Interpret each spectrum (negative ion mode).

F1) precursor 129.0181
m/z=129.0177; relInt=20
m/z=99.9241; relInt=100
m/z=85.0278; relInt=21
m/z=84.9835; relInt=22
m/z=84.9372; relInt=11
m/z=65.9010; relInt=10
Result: Likely inorganic or metal-containing ion. (p = 0.80) The spectrum may be mixed. RT 4.3 min. Energy setting: 21.5.

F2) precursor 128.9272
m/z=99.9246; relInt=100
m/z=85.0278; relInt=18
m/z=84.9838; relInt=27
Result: Likely inorganic or metal-containing ion. A better scan would help confirm this. (p = 0.78) The spectrum may be mixed. RT 4.3 min. Energy setting: 21.5.

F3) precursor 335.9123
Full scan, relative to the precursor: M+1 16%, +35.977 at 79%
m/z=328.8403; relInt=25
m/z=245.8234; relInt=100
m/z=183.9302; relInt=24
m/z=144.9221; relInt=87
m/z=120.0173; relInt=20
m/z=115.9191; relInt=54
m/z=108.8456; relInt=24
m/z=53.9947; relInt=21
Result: Likely inorganic or metal-containing ion. A better scan would help confirm this. (p = 0.78). RT 4.3 min. Energy setting: 21.5.

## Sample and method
Species: Solanum lycopersicum
Mass spectrometer: Thermo Q Exactive Plus Orbitrap
Study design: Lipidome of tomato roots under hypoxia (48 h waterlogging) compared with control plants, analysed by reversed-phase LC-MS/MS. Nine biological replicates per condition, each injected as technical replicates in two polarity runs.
Sample metadata: extract: isopropanol/chloroform/methanol lipid extraction; treatment: control (no waterlogging); method: C30 reversed phase, negative mode; material: roots; strain: Moneymaker
Study: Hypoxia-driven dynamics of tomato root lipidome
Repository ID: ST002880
